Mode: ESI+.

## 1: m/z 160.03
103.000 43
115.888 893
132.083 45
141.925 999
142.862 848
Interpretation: Reads as inorganic or metal-containing ion. Retention time: 21 s.

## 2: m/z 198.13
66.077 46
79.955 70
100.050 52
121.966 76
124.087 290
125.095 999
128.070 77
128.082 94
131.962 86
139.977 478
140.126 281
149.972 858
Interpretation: No confident match or formula. Retention time: 64 s.

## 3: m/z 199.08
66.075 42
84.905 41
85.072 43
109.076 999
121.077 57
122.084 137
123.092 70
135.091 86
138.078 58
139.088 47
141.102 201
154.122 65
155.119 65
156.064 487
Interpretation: Not annotated. Retention time: 73 s.

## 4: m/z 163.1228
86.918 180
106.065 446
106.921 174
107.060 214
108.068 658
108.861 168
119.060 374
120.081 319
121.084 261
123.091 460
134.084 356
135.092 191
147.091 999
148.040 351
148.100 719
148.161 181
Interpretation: No annotation. Retention time: 74 s.

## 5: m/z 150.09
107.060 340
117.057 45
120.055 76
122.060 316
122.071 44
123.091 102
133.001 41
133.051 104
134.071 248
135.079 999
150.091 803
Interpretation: Unknown. Retention time: 76 s.

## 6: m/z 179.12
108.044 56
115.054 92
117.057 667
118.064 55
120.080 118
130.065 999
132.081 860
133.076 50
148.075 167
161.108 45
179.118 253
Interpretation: Unassigned. Retention time: 77 s.

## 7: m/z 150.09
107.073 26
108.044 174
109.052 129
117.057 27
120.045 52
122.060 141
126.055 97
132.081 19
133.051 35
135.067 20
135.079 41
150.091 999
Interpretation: No confident match or formula. Retention time: 90 s.

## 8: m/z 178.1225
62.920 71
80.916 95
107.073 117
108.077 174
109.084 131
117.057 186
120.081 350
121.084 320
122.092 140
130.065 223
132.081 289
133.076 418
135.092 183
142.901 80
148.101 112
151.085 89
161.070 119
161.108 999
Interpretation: Not annotated. Retention time: 91 s.

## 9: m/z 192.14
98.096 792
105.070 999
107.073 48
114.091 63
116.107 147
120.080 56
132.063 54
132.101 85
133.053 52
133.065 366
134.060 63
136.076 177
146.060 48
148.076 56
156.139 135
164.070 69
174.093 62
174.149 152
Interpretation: No confident match or formula. Retention time: 99 s.

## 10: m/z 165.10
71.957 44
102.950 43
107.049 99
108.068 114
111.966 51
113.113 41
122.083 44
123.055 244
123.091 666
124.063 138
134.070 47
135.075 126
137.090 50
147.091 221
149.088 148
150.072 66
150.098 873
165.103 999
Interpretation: No annotation. Retention time: 103 s.

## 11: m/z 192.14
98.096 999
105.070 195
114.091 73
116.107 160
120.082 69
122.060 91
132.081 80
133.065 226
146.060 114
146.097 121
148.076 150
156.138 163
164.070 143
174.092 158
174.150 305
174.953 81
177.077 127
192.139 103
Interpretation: Unassigned. Retention time: 115 s.

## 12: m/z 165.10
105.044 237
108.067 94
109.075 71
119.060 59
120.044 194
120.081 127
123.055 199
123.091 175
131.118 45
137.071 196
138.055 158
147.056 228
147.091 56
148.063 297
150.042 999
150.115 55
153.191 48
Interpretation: Unassigned. Retention time: 121 s.

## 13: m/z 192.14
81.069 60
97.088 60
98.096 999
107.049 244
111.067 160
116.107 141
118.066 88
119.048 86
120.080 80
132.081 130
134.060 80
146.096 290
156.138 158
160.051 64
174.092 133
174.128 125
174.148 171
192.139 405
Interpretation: Unassigned. Retention time: 134 s.

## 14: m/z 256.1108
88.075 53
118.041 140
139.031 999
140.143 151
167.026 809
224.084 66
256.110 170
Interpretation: Unknown. Retention time: 139 s.

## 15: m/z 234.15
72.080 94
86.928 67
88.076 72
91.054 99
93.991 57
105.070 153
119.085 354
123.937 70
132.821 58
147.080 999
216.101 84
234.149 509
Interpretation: No annotation. Retention time: 148 s.

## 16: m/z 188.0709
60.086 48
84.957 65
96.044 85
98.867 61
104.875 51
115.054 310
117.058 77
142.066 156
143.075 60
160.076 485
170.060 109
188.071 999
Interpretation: Not annotated. Retention time: 151 s.

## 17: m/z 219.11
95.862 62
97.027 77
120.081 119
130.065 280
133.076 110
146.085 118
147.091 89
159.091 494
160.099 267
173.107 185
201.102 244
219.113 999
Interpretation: No annotation. Retention time: 184 s.

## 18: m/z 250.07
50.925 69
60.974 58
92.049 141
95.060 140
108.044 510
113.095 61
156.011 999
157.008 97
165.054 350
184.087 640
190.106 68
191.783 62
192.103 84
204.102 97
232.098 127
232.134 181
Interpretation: Unassigned. Retention time: 185 s.

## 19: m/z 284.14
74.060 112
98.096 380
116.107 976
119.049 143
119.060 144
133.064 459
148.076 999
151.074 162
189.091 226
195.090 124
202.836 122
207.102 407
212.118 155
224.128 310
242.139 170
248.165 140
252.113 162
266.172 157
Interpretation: No confident match or formula. Retention time: 201 s.

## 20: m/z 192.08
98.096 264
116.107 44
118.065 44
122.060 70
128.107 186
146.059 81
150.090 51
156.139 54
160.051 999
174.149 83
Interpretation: No annotation. Retention time: 206 s.

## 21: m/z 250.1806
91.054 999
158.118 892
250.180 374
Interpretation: Unknown. Retention time: 209 s.

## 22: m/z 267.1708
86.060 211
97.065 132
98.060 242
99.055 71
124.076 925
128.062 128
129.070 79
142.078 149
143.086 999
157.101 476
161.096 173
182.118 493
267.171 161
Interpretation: No annotation. Retention time: 212 s.

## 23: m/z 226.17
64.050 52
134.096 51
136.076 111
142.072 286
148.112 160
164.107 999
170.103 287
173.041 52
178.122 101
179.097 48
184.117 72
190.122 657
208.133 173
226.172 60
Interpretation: No confident match or formula. Retention time: 213 s.

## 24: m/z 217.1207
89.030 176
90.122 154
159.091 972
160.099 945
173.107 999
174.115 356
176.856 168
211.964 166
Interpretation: Unassigned. Retention time: 245 s.

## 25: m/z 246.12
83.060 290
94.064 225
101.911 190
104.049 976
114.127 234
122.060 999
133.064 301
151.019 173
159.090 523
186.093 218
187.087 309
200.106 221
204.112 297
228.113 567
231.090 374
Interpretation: No annotation. Retention time: 248 s.

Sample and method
Acquired on: LTQ Orbitrap XL
Preparation in this study: LC-HRMS/MS on LTQ Orbitrap XL, positive electrospray ionization mode.
Study design: Non-target screening of polar organic contaminants in Swiss wastewater effluent using high resolution MS/MS.
Sample: method: positive mode, LTQ Orbitrap XL; material: wastewater effluent
Study: Characterising Swiss Wastewater with HR-MS/MS 2014
